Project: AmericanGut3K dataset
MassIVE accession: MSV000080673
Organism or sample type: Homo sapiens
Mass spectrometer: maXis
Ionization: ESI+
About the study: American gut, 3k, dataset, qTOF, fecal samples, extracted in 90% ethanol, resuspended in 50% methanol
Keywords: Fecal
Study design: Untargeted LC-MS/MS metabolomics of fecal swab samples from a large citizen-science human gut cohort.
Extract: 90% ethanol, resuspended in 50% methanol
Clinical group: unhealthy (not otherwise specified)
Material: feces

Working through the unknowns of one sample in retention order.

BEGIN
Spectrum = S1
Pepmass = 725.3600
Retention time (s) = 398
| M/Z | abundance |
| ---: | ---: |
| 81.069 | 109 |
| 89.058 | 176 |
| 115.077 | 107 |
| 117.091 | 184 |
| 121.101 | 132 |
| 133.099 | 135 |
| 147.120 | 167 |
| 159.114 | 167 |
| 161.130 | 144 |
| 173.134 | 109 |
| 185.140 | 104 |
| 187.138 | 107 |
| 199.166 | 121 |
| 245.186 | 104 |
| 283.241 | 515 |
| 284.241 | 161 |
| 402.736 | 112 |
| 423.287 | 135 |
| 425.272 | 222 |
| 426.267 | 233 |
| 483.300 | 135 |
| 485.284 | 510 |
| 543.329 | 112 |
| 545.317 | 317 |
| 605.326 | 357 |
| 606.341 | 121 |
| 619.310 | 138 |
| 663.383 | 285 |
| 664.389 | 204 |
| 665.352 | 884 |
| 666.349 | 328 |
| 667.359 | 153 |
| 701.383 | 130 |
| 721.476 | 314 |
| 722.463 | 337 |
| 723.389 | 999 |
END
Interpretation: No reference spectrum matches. No formula scored well. Fragments with one fitting formula: 121.101 C9H13+, 81.069 C6H9+.

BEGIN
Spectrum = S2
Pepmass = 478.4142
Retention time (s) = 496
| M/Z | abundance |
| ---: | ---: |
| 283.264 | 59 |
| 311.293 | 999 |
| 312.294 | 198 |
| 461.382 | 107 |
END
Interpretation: Ion formula C26H56NO6+; adduct and structure open. Some main peaks are unassigned, so the spectrum may be mixed.

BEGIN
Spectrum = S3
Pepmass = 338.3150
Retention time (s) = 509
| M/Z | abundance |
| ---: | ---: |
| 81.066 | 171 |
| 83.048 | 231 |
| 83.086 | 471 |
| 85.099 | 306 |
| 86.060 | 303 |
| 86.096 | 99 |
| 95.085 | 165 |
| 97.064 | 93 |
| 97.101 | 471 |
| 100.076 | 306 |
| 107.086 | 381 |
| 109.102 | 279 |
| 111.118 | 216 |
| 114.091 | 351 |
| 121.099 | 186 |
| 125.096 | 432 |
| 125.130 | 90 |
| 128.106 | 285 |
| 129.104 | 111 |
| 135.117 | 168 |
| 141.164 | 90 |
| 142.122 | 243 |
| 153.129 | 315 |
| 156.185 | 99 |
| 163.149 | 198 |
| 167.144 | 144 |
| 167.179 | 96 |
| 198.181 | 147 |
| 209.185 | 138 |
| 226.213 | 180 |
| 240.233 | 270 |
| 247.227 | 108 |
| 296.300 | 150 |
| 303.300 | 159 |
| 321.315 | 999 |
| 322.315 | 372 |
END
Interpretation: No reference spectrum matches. Ranked ion formulas (unconfirmed): C20H40N3O+ (score 0.09, explains 69%). Fragments with one fitting formula: 167.179 C12H23+, 141.164 C10H21+, 135.117 C10H15+, 114.091 C6H12NO+, 109.102 C8H13+, 107.086 C8H11+, 97.101 C7H13+, 95.085 C7H11+, 86.096 C5H12N+, 86.060 C4H8NO+, 83.086 C6H11+.

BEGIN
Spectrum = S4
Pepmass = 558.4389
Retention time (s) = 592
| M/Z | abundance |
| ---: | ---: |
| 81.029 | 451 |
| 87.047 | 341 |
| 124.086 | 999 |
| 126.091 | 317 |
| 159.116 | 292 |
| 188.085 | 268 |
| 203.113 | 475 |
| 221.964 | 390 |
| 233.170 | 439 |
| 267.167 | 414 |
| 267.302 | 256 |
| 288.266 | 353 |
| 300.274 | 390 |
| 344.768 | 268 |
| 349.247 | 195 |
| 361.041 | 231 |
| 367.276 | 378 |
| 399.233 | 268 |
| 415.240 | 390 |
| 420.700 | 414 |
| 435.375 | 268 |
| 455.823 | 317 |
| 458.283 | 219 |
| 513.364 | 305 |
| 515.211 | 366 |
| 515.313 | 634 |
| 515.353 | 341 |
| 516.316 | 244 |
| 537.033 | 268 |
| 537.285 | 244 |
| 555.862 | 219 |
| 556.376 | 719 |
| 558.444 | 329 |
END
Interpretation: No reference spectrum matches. No formula scored well. Fragments with one fitting formula: 159.116 C12H15+, 124.086 C6H10N3+.
